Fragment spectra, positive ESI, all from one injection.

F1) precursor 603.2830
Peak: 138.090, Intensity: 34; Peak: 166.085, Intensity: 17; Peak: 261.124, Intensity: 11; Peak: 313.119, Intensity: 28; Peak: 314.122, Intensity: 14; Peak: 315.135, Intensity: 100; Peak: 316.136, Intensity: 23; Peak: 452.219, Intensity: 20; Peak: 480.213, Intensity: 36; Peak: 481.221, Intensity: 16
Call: Tentative composition C33H39N4O7+. Estimated probability 0.54. Retention time: 285 s.
Peak assignments: m/z 138.090 C6H10N4+•; m/z 166.085 C7H10N4O+•; m/z 261.124 C14H17N2O3+; m/z 313.119 C17H17N2O4+; m/z 314.122 C12H18N4O6+•; m/z 315.135 C17H19N2O4+; m/z 452.219 C25H30N3O5+; m/z 480.213 C26H30N3O6+; m/z 481.221 C26H31N3O6+•

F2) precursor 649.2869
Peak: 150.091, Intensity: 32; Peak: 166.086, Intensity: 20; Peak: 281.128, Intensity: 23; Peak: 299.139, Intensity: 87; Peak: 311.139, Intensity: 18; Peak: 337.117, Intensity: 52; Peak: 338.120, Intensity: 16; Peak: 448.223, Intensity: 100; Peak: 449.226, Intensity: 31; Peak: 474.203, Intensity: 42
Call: Tentative composition C34H41N4O9+. Estimated probability 0.52. Retention time: 286 s.
Peak assignments: m/z 150.091 C9H12NO+; m/z 166.086 C9H12NO2+; m/z 281.128 C17H17N2O2+; m/z 299.139 C17H19N2O3+; m/z 311.139 C18H19N2O3+; m/z 337.117 C16H19NO7+•; m/z 448.223 C26H30N3O4+; m/z 474.203 C27H28N3O5+

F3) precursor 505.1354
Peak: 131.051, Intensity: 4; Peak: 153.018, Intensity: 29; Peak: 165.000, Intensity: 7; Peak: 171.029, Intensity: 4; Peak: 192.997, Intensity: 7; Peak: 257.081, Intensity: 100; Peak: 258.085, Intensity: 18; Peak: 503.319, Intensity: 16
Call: Composition C24H25O12+; not identified further. This scan alone may not settle the call. Estimated probability 0.93. Retention time: 293 s.
Peak assignments: m/z 153.018 C7H5O4+; m/z 171.029 C7H7O5+; m/z 257.081 C15H13O4+

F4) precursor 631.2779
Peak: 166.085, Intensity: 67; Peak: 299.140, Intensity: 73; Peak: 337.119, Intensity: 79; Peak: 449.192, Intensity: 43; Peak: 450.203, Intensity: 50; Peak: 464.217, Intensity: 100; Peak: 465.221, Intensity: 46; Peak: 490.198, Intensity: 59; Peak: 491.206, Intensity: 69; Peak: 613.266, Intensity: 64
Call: [M+H]+ of C34H38N4O8; a weak lead is Brassica napus non-fluorescent chlorophyll catabolite 3, C=CC1=C(C)C(Cc2[nH]c(C3c4[nH]c(Cc5[nH]c(C=O)c(C)c5CCO)c(C)c4C(=O)C3C(=O)O)c(CCC(=O)O)c2C)NC1=O or something close to it. Class: Tetrapyrroles and derivatives. Estimated probability 0.50. Retention time: 293 s.
Peak assignments: m/z 166.085 C7H10N4O+•; m/z 299.140 C17H19N2O3+; m/z 337.119 C19H17N2O4+; m/z 449.192 C22H29N2O8+; m/z 450.203 C25H28N3O5+; m/z 464.217 C23H32N2O8+•; m/z 490.198 C27H28N3O6+; m/z 491.206 C29H31O7+; m/z 613.266 C34H37N4O7+
Chance of each structure for C34H38N4O8 [M+H]+: 42% Brassica napus non-fluorescent chlorophyll catabolite 3, C=CC1=C(C)C(Cc2[nH]c(C3c4[nH]c(Cc5[nH]c(C=O)c(C)c5CCO)c(C)c4C(=O)C3C(=O)O)c(CCC(=O)O)c2C)NC1=O; 58% other

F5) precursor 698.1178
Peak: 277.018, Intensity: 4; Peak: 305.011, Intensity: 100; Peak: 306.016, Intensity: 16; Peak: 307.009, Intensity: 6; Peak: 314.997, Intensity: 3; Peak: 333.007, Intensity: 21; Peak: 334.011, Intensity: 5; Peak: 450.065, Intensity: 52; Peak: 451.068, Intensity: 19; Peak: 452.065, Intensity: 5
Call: Formula candidates: C26H29NNaO20+ (score 0.25, explains 97%). Retention time: 316 s.

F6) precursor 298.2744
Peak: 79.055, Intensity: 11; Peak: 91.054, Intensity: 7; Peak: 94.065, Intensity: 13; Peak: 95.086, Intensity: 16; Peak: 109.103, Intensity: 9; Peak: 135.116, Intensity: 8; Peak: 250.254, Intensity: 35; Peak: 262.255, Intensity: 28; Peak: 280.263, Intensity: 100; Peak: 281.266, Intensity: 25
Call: A weak lead: SPB 18:2;O2, C18H35NO2, [M+H]+. Estimated probability 0.59. Retention time: 385 s.
Peak assignments: m/z 91.054 C7H7+; m/z 94.065 C6H8N+; m/z 95.086 C7H11+; m/z 135.116 C10H15+; m/z 250.254 C17H32N+; m/z 280.263 C18H34NO+

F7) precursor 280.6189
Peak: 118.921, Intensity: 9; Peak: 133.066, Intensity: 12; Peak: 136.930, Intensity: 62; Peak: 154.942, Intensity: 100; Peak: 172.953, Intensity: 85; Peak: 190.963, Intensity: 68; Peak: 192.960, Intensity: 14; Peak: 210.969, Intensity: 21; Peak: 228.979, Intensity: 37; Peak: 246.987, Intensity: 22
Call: Likely inorganic or metal-containing ion. Estimated probability 0.80. Retention time: 395 s.

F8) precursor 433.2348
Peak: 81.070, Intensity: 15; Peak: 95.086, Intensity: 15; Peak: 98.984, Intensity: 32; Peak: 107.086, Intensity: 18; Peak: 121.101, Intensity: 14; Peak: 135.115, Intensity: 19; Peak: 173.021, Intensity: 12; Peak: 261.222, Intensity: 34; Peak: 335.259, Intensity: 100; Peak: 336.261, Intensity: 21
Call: Likely formula C21H37O7P ([M+H]+, ion C21H38O7P+). Class: Glycerophospholipids. Estimated probability 0.88. Retention time: 405 s.
Peak assignments: m/z 81.070 C6H9+; m/z 95.086 C7H11+; m/z 98.984 H4O4P+; m/z 107.086 C8H11+; m/z 121.101 C9H13+; m/z 173.021 C3H10O6P+; m/z 261.222 C18H29O+; m/z 335.259 C21H35O3+

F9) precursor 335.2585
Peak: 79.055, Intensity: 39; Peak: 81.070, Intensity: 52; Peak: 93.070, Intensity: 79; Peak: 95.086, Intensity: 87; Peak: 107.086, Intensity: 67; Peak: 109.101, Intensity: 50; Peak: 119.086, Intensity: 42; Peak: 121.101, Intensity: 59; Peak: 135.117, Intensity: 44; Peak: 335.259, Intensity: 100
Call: A weak lead: MG 18:3, C21H36O4, [M+H-H2O]+. Estimated probability 0.67. Retention time: 423 s.
Peak assignments: m/z 79.055 C6H7+; m/z 81.070 C6H9+; m/z 93.070 C7H9+; m/z 95.086 C7H11+; m/z 107.086 C8H11+; m/z 109.101 C8H13+; m/z 119.086 C9H11+; m/z 121.101 C9H13+; m/z 135.117 C10H15+; m/z 335.259 precursor

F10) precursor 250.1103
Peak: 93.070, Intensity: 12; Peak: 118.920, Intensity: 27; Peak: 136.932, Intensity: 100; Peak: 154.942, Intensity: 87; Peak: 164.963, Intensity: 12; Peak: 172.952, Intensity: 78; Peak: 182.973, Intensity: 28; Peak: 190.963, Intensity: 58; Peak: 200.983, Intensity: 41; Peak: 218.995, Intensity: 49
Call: Low-mass fragments fit 93.070 C7H9+. Retention time: 424 s.

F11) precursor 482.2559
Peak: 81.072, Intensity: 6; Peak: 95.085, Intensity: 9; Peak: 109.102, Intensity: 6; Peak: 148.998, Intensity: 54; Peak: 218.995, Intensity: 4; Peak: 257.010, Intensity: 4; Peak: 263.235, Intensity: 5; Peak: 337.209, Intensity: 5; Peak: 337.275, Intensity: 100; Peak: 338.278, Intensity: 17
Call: Low-mass fragments fit 109.102 C8H13+, 95.085 C7H11+. Retention time: 447 s.

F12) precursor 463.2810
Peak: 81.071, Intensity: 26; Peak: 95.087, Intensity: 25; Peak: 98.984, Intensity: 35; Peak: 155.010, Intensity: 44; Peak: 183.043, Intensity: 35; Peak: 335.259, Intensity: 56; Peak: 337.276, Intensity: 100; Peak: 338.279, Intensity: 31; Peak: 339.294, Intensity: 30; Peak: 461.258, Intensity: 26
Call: Tentative composition C28H40NaO4+. Another ion of the same compound would help confirm this. Retention time: 502 s.

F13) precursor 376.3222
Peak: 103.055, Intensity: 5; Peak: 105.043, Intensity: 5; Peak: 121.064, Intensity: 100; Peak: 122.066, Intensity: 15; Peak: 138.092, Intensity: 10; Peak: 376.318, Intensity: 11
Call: Formula candidates: C24H42NO2+ (score 0.58, explains 71%). If right, neutral C24H41NO2, [M+H]+. Under C24H42NO2+: fragments: 138.092 C8H12NO+, 121.064 C8H9O+, 103.055 C8H7+. Retention time: 519 s.

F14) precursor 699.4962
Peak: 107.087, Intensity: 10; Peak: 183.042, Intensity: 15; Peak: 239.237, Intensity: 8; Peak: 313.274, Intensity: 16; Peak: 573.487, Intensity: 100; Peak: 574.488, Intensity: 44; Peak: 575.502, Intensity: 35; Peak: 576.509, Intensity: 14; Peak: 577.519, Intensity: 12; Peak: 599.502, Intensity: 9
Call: [M+H]+ of C39H71O8P; a weak lead is CCC=CCC=CCC=CCCCCCCCC(=O)OC(COC(=O)CCCCCCCCCCCCCCC)COP(=O)(O)OCC or something close to it. Class: Glycerophospholipids. Estimated probability 0.64. Retention time: 522 s.
Peak assignments: m/z 183.042 C5H12O5P+; m/z 239.237 C16H31O+; m/z 313.274 C19H37O3+; m/z 573.487 C37H65O4+; m/z 577.519 C37H69O4+; m/z 599.502 C39H67O4+
Chance of each structure for C39H71O8P [M+H]+: 64% CCC=CCC=CCC=CCCCCCCCC(=O)OC(COC(=O)CCCCCCCCCCCCCCC)COP(=O)(O)OCC; 36% other

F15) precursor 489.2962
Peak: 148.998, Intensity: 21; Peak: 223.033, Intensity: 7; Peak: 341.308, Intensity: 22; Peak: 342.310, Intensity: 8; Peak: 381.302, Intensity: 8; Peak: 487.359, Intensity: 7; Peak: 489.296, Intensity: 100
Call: Composition C23H47NaO7P+; not identified further. Another ion of the same compound would help confirm this. Retention time: 524 s.

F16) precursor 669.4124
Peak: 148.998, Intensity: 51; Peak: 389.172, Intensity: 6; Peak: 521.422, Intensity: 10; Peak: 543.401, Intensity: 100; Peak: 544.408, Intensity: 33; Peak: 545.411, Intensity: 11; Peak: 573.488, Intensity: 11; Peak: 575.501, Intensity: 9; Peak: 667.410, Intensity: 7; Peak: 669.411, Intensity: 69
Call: Likely formula C34H63O9P ([M+Na]+, ion C34H63NaO9P+). Another ion of the same compound would help confirm this. Estimated probability 0.70. Retention time: 541 s.
Peak assignments: m/z 148.998 C2H7NaO4P+; m/z 389.172 C18H30O7P+; m/z 521.422 C32H57O5+; m/z 669.411 precursor

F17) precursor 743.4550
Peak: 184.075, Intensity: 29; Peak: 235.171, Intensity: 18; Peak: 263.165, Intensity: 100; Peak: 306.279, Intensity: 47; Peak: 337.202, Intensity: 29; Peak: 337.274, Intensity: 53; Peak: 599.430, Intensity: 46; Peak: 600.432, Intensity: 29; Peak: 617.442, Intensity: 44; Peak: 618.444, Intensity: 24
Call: No confident match or formula. Retention time: 544 s.

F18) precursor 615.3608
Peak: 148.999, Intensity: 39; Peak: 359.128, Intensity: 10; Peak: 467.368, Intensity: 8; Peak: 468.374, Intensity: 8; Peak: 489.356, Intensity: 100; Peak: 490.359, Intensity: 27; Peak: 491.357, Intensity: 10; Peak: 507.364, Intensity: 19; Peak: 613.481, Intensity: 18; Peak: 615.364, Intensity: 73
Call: Likely formula C30H57O9P ([M+Na]+, ion C30H57NaO9P+). Retention time: 556 s.

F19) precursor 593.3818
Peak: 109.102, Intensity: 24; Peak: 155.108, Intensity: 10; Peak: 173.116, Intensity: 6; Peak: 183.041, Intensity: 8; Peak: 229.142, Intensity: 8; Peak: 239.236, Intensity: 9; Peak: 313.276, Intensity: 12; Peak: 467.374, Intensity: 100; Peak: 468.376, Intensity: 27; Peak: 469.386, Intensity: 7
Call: Likely formula C30H57O9P ([M+H]+, ion C30H58O9P+). Another ion of the same compound would help confirm this. Estimated probability 0.75. Retention time: 559 s.
Peak assignments: m/z 109.102 C8H13+; m/z 183.041 C5H12O5P+; m/z 467.374 C28H51O5+

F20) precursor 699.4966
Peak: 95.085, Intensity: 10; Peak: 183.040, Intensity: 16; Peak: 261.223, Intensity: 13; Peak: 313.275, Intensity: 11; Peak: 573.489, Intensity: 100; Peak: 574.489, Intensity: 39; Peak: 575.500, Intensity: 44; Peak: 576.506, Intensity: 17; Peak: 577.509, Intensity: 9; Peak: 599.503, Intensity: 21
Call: [M+H]+ of C39H71O8P; a weak lead is CCC=CCC=CCC=CCCCCCCCC(=O)OC(COC(=O)CCCCCCCCCCCCCCC)COP(=O)(O)OCC or something close to it. Class: Glycerophospholipids. Estimated probability 0.64. Retention time: 559 s.
Peak assignments: m/z 95.085 C7H11+; m/z 313.275 C19H37O3+; m/z 573.489 C37H65O4+; m/z 599.503 C39H67O4+
Chance of each structure for C39H71O8P [M+H]+: 64% CCC=CCC=CCC=CCCCCCCCC(=O)OC(COC(=O)CCCCCCCCCCCCCCC)COP(=O)(O)OCC; 4% CCC=CCC=CCC=CCCCCCCCC(=O)OCC(COP(=O)(O)OCC)OC(=O)CCCCCCCCCCCCCCC (in silico); 32% other

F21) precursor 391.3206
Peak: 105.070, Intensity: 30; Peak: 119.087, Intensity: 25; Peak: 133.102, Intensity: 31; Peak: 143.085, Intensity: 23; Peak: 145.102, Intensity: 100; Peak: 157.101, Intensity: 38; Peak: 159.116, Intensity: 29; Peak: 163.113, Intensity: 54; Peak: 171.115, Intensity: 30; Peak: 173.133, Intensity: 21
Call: Tentative composition C25H43O3+. Estimated probability 0.71. Retention time: 569 s.
Peak assignments: m/z 105.070 C8H9+; m/z 133.102 C10H13+; m/z 143.085 C11H11+; m/z 145.102 C11H13+; m/z 157.101 C12H13+; m/z 163.113 C11H15O+; m/z 173.133 C13H17+

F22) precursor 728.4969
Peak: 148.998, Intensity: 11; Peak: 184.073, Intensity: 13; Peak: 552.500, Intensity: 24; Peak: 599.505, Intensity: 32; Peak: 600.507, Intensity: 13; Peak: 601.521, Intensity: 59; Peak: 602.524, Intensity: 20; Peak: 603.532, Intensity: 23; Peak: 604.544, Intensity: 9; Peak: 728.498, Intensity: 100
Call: No annotation. Retention time: 586 s.

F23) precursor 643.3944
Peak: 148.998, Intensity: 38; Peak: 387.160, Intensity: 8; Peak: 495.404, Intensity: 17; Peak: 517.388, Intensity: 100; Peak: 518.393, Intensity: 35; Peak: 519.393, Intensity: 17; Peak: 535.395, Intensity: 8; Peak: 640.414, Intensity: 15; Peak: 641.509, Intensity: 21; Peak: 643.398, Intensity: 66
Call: Tentative composition C32H61NaO9P+. Estimated probability 0.62. Retention time: 602 s.
Peak assignments: m/z 148.998 C2H7NaO4P+; m/z 517.388 C30H54NaO5+; m/z 535.395 C30H56NaO6+; m/z 643.398 precursor

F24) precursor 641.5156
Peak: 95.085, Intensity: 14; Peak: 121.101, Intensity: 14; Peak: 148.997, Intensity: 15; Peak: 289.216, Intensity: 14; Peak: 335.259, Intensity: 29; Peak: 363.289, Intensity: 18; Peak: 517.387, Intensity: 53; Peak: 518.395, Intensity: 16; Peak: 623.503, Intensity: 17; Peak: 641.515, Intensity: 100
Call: Composition C41H69O5+; not identified further. Class: Glycerolipids. Estimated probability 1.00. Retention time: 603 s.
Peak assignments: m/z 95.085 C7H11+; m/z 121.101 C9H13+; m/z 289.216 C19H29O2+; m/z 335.259 C21H35O3+; m/z 363.289 C23H39O3+; m/z 623.503 C41H67O4+; m/z 641.515 precursor

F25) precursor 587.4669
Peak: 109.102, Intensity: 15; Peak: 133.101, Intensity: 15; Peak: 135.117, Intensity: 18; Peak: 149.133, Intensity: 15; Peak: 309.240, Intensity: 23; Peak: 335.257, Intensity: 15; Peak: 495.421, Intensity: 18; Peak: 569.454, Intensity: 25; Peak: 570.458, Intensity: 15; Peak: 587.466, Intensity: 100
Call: Composition C37H63O5+; not identified further. Class: Glycerolipids. Estimated probability 0.98. Retention time: 608 s.
Peak assignments: m/z 109.102 C8H13+; m/z 133.101 C10H13+; m/z 135.117 C10H15+; m/z 149.133 C11H17+; m/z 495.421 C34H55O2+; m/z 587.466 precursor

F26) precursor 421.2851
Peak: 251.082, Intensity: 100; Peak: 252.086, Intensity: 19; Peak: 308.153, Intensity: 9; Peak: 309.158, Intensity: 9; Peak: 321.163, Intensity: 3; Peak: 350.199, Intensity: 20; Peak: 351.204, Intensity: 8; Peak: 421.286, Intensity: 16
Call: Likely formula C27H36N2O2 ([M+H]+, ion C27H37N2O2+). Class: Anthracenes. This scan alone may not settle the call. Estimated probability 0.93. Retention time: 613 s.
Peak assignments: m/z 251.082 C15H11N2O2+; m/z 350.199 C22H26N2O2+•; m/z 421.286 precursor
Chance of each structure for C27H36N2O2 [M+H]+: 11% CCCCCCCCNc1ccc(NCCCCC)c2c1C(=O)c1ccccc1C2=O (in silico); 8% 1-(2-ethylhexylamino)-4-(pentylamino)anthracene-9,10-dione, CCCCCNc1ccc(NCC(CC)CCCC)c2c1C(=O)c1ccccc1C2=O; 81% other

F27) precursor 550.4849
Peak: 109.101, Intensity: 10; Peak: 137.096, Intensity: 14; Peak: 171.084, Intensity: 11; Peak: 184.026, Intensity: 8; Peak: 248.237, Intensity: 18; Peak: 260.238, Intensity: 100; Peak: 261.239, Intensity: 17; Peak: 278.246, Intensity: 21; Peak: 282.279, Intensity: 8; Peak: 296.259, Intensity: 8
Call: Tentative composition C34H64NO4+. Estimated probability 0.80. Retention time: 616 s.
Peak assignments: m/z 109.101 C8H13+; m/z 137.096 C9H13O+; m/z 248.237 C17H30N+; m/z 260.238 C18H30N+; m/z 282.279 C18H36NO+; m/z 296.259 C18H34NO2+

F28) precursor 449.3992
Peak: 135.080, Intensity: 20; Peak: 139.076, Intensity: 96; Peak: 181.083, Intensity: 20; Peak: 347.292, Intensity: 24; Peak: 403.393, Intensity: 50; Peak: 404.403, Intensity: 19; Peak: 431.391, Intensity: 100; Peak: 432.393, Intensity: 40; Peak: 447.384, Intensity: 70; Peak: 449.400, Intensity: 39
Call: Neutral losses: CH2O2 to 403.393. Low-mass fragments fit 139.076 C8H11O2+. Retention time: 620 s.

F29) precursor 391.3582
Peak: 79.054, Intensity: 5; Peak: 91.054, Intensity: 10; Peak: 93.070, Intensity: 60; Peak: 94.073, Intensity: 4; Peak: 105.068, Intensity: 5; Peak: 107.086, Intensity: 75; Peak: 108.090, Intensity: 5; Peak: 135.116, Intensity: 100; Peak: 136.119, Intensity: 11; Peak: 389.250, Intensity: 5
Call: Tentative composition C26H47O2+. Estimated probability 0.70. Retention time: 622 s.
Peak assignments: m/z 79.054 C6H7+; m/z 91.054 C7H7+; m/z 93.070 C7H9+; m/z 107.086 C8H11+; m/z 135.116 C10H15+

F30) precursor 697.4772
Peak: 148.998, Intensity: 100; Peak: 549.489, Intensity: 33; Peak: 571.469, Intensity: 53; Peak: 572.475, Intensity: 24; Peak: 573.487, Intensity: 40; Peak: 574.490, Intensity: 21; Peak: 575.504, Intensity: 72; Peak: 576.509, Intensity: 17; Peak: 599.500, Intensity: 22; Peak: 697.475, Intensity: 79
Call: Likely formula C37H71O8P ([M+Na]+, ion C37H71NaO8P+). Class: Glycerophospholipids. Estimated probability 0.77. Retention time: 624 s.
Peak assignments: m/z 148.998 C2H7NaO4P+; m/z 549.489 C35H65O4+; m/z 571.469 C35H64NaO4+; m/z 573.487 C35H66NaO4+; m/z 575.504 C35H68NaO4+; m/z 599.500 C37H68NaO4+; m/z 697.475 precursor
Chance of each structure for C37H71O8P [M+Na]+: 30% CCCCCCC=CCCCCCCCC(=O)OC(COC(=O)CCCCCCCCCCCCCCC)COP(=O)(O)OCC; 5% CCCCCCCCC=CCCCCCCCC(=O)OC(COC(=O)CCCCCCCCCCCCC)COP(=O)(O)OCC; 3% CCCCC=CCCCCCCCC(=O)OC(COC(=O)CCCCCCCCCCCCCCCCC)COP(=O)(O)OCC; 62% other

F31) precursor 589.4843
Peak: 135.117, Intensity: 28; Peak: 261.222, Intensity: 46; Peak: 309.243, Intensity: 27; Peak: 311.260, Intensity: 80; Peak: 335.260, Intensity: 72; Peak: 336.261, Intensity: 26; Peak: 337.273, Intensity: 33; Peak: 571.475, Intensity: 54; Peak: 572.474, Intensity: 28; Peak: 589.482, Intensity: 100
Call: Composition C37H65O5+; not identified further. Class: Glycerolipids. This scan alone may not settle the call. Estimated probability 0.96. Retention time: 626 s.
Peak assignments: m/z 135.117 C10H15+; m/z 261.222 C18H29O+; m/z 309.243 C19H33O3+; m/z 335.260 C21H35O3+; m/z 337.273 C21H37O3+; m/z 571.475 C37H63O4+; m/z 589.482 precursor

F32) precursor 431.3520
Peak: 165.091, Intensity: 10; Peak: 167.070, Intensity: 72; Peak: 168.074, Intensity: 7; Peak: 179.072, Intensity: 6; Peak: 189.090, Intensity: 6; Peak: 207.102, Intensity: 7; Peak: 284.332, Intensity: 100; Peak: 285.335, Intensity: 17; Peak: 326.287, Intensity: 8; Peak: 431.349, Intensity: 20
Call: Tentative composition C28H47O3+. This scan alone may not settle the call. Retention time: 629 s.

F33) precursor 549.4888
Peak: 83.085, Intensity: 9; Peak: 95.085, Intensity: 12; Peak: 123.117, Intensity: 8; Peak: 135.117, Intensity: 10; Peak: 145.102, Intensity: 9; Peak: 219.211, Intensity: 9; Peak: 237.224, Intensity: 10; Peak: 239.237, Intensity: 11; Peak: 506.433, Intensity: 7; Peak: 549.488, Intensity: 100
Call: Likely formula C35H66O5 ([M+H-H2O]+, ion C35H65O4+). Class: Glycerolipids. Estimated probability 0.89. Retention time: 631 s.
Peak assignments: m/z 83.085 C6H11+; m/z 95.085 C7H11+; m/z 123.117 C9H15+; m/z 135.117 C10H15+; m/z 145.102 C11H13+; m/z 219.211 C16H27+; m/z 239.237 C16H31O+; m/z 506.433 C32H58O4+•; m/z 549.488 precursor

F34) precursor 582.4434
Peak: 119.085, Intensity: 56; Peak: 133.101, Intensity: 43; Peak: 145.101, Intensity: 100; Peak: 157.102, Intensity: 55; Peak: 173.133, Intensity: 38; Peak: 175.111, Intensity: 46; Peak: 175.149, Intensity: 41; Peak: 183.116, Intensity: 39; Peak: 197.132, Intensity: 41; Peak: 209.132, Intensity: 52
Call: Low-mass fragments fit 173.133 C13H17+, 157.102 C12H13+, 145.101 C11H13+, 133.101 C10H13+, 119.085 C9H11+. Retention time: 634 s.

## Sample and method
Source given for the study: food metagenome
Mass spectrometer: maXis
Study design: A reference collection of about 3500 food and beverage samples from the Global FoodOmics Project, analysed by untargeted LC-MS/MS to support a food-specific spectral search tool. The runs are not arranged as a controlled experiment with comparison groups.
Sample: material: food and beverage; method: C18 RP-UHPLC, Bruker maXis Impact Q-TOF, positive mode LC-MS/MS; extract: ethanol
Project: Global Foodomics dataset 3500
